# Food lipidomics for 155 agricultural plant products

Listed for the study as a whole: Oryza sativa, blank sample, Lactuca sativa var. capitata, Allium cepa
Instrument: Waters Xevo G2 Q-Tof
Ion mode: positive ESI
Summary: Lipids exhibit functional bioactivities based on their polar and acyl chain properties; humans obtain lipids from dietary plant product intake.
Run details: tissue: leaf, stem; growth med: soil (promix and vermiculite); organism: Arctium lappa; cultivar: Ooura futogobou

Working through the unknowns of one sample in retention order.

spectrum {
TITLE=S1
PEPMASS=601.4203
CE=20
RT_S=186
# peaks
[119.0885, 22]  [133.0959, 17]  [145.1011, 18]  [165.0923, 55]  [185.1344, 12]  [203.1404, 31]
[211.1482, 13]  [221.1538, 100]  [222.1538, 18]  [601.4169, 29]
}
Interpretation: The ion is C40H57O4+. A better scan would help confirm this.

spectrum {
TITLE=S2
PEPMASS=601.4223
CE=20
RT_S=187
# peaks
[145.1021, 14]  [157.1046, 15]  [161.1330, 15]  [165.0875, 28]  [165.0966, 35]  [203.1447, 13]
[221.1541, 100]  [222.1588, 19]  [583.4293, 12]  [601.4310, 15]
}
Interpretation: The ion is C40H57O4+. Class: Prenol lipids. A better scan would help confirm this.
Peaks: 601.4310: C40H57O4+ precursor; 221.1541: C14H21O2+; 161.1330: C12H17+; 145.1021: C11H13+

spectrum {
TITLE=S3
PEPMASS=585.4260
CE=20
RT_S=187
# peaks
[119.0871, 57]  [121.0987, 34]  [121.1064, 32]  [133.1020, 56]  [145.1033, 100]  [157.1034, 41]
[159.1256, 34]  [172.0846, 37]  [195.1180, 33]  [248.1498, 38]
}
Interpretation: The ion is C40H57O3+. A better scan would help confirm this. Much of the strong signal is not assigned to this ion.

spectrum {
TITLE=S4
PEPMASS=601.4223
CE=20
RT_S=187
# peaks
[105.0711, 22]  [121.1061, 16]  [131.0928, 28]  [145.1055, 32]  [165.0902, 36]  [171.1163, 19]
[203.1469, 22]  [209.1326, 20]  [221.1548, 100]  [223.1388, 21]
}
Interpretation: Ion formula probably C40H57O4+. Class: Prenol lipids.
Peaks: 221.1548: C14H21O2+; 209.1326: C16H17+; 171.1163: C13H15+; 165.0902: C10H13O2+
Chance of each structure for C40H56O4 [M+H]+: 12% 9'-cis-neoxanthin, CC(C=C=C1C(C)(C)CC(O)CC1(C)O)=CC=CC(C)=CC=CC=C(C)C=CC=C(C)C=CC12OC1(C)CC(O)CC2(C)C; 3% Nostoxanthin, CC(C=CC=C(C)C=CC1=C(C)CC(O)C(O)C1(C)C)=CC=CC=C(C)C=CC=C(C)C=CC1=C(C)CC(O)C(O)C1(C)C; 85% not listed

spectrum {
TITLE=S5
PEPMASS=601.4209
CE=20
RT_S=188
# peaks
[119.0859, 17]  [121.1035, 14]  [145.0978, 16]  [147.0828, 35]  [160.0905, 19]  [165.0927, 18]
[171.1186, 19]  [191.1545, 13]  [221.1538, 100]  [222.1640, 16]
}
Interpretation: Ion formula probably C40H57O4+. A better scan would help confirm this. Much of the strong signal is not assigned to this ion.

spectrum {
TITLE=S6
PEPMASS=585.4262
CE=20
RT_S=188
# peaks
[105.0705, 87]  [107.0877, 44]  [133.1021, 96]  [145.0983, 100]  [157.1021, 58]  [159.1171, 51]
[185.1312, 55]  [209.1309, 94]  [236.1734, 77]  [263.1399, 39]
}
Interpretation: By mass alone: 159.1171 C12H15+, 157.1021 C12H13+, 133.1021 C10H13+, 105.0705 C8H9+.

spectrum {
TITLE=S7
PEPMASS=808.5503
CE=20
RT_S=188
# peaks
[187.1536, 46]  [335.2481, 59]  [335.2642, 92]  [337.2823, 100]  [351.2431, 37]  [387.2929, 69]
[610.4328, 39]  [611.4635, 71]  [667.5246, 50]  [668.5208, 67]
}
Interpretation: Ion formula probably C45H79NO9P+. A better scan would help confirm this.

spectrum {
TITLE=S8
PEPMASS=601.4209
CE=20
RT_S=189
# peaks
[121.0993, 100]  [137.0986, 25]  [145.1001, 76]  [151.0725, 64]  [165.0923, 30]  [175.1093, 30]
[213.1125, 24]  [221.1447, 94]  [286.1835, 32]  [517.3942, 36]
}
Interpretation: The ion is C40H57O4+. A better scan would help confirm this. Much of the strong signal is not assigned to this ion.

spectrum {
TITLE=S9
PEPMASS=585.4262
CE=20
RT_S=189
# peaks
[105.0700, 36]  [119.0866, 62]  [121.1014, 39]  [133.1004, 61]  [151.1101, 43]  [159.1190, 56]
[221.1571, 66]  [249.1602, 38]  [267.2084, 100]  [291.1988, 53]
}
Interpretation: The ion is C40H57O3+. A better scan would help confirm this. Much of the strong signal is not assigned to this ion.

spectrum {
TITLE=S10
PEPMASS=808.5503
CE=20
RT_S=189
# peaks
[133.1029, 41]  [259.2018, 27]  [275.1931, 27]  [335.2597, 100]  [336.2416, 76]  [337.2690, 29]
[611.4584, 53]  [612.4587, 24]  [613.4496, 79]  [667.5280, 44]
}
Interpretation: A weak lead: PE 40:6;O, C45H78NO9P, [M+H]+. A better scan would help confirm this.
Peaks: 611.4584: C39H64O3P+; 335.2597: C21H35O3+

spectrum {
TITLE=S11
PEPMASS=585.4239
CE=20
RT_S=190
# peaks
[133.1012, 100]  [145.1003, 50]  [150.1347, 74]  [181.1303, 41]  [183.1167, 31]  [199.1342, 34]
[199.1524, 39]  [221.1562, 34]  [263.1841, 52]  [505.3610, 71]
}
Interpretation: By mass alone: 133.1012 C10H13+.

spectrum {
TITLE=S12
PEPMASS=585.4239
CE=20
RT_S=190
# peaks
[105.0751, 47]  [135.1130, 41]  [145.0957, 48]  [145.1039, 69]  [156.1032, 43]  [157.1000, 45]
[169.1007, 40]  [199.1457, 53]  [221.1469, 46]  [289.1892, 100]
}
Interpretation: By mass alone: 169.1007 C13H13+.

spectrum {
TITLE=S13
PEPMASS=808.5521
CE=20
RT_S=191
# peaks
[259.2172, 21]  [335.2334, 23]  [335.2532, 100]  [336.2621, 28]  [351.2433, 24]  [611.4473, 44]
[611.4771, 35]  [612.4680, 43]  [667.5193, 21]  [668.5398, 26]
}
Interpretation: Ion formula probably C45H79NO9P+. A better scan would help confirm this.
Peaks: 668.5398: C39H75NO5P+; 667.5193: C43H72O3P+; 335.2334: C17H36O4P+

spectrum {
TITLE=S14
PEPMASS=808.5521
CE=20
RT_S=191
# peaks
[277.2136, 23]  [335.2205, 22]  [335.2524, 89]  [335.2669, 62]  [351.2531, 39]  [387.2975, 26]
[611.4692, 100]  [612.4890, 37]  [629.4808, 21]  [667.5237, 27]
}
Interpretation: Ion formula probably C45H79NO9P+. A better scan would help confirm this.
Peaks: 611.4692: C39H63O5+; 351.2531: C21H35O4+; 335.2205: C20H31O4+

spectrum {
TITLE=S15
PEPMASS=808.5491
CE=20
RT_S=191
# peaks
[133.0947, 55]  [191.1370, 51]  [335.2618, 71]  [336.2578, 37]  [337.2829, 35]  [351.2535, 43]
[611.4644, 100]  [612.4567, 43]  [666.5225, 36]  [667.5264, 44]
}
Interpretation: A weak lead: PE 40:6;O, C45H78NO9P, [M+H]+. A better scan would help confirm this.
Peaks: 666.5225: C39H73NO5P+; 351.2535: C21H35O4+; 335.2618: C24H33N+•

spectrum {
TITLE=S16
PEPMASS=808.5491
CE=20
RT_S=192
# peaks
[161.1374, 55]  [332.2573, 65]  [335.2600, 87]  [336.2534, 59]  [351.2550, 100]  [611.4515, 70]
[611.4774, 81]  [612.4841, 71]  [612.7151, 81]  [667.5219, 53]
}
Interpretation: Likely the lipid PE 40:6;O (C45H78NO9P, [M+H]+). A better scan would help confirm this.
Peaks: 667.5219: C43H72O3P+; 336.2534: C20H34NO3+; 335.2600: C21H35O3+; 332.2573: C21H34NO2+

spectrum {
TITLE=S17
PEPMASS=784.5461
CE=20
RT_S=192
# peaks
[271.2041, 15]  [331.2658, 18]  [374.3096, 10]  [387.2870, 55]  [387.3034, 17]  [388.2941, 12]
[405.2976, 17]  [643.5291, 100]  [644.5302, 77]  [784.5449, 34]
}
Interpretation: Ion C43H79NO9P+, likely [M+H]+ of C43H78NO9P; structure open.
Peaks: 784.5449: C43H79NO9P+ precursor; 644.5302: C41H73O3P+•; 643.5291: C41H71O5+; 405.2976: C25H41O4+; 387.2870: C25H39O3+; 271.2041: C19H27O+

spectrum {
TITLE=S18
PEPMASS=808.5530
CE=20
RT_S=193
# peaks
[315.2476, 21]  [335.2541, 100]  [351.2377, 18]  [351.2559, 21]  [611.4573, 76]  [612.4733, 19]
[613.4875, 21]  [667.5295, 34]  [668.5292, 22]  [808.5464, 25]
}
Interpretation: Ion formula probably C45H79NO9P+. A better scan would help confirm this.

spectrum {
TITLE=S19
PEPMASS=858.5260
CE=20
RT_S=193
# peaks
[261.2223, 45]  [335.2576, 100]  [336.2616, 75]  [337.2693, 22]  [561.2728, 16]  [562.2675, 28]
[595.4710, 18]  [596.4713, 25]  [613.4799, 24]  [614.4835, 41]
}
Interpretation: No annotation.

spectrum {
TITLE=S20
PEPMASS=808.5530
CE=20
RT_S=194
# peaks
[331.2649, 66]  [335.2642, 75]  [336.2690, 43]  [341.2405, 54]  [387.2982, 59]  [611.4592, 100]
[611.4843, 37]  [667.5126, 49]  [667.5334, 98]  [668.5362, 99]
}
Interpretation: A weak lead: PE 40:6;O, C45H78NO9P, [M+H]+. A better scan would help confirm this.
Peaks: 668.5362: C39H75NO5P+; 667.5334: C43H71O5+; 611.4592: C39H64O3P+; 336.2690: C24H34N+; 331.2649: C22H35O2+

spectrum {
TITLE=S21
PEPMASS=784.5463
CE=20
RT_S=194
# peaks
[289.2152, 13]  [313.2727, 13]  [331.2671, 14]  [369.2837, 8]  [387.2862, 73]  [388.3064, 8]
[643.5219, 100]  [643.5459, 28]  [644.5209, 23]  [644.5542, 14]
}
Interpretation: Likely the lipid PE 38:4;O (C43H78NO9P, [M+H]+).
Peaks: 643.5219: C41H72O3P+; 388.3064: C21H42NO5+; 313.2727: C19H37O3+; 289.2152: C19H29O2+

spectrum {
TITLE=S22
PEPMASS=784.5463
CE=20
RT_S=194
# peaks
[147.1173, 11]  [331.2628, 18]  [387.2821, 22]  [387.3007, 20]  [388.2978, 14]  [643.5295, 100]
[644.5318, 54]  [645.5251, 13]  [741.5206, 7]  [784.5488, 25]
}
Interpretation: Likely the lipid PE 38:4;O (C43H78NO9P, [M+H]+).
Peaks: 784.5488: C43H79NO9P+ precursor; 644.5318: C41H73O3P+•; 643.5295: C41H71O5+; 387.3007: C22H44O3P+; 331.2628: C22H35O2+; 147.1173: C11H15+

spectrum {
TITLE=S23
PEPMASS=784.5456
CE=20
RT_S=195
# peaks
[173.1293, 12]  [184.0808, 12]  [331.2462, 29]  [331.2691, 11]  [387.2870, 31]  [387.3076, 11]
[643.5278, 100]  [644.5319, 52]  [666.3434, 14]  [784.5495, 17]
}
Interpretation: Ion formula probably C43H79NO9P+. Class: Glycerophospholipids.
Peaks: 784.5495: C43H79NO9P+ precursor; 644.5319: C41H73O3P+•; 643.5278: C41H71O5+; 387.2870: C25H39O3+; 331.2462: C18H35O5+; 184.0808: C5H14NO6+

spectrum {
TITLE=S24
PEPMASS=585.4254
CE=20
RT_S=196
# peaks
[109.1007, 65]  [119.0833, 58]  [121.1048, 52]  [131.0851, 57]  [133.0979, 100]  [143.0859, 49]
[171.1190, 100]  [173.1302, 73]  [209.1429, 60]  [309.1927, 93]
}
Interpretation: The ion is C40H57O3+. A better scan would help confirm this. Much of the strong signal is not assigned to this ion.

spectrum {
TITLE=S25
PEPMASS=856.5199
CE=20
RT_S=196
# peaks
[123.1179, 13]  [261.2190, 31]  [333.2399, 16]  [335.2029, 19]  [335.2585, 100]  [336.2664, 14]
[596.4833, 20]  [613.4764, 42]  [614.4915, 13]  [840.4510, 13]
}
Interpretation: By mass alone: 123.1179 C9H15+.

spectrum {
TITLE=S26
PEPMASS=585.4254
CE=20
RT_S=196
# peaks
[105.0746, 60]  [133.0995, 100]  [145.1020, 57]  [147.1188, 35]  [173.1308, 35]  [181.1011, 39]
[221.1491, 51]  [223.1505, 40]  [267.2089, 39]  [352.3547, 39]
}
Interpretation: The ion is C40H57O3+. A better scan would help confirm this. Much of the strong signal is not assigned to this ion.

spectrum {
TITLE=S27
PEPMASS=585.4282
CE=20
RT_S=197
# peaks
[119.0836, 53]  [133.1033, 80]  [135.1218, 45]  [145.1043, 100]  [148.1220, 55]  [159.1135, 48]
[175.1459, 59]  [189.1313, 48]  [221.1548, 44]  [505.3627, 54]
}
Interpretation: The ion is C40H57O3+. A better scan would help confirm this. Much of the strong signal is not assigned to this ion.

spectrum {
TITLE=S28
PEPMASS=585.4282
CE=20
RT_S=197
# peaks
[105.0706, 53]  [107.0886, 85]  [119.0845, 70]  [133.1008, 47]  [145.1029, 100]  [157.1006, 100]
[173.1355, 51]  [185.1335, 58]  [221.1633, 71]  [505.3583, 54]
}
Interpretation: The ion is C40H57O3+. A better scan would help confirm this. Much of the strong signal is not assigned to this ion.

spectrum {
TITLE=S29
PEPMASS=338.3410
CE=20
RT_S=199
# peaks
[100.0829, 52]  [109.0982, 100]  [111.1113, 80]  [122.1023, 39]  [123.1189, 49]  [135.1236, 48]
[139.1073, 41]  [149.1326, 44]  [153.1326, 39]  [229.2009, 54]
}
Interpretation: The ion is C22H44NO+. A better scan would help confirm this. Much of the strong signal is not assigned to this ion.

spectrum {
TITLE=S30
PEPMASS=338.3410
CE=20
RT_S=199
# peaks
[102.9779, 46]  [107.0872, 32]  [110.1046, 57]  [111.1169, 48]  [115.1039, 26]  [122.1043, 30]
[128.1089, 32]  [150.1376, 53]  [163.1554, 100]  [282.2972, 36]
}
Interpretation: The ion is C22H44NO+. A better scan would help confirm this. Much of the strong signal is not assigned to this ion.
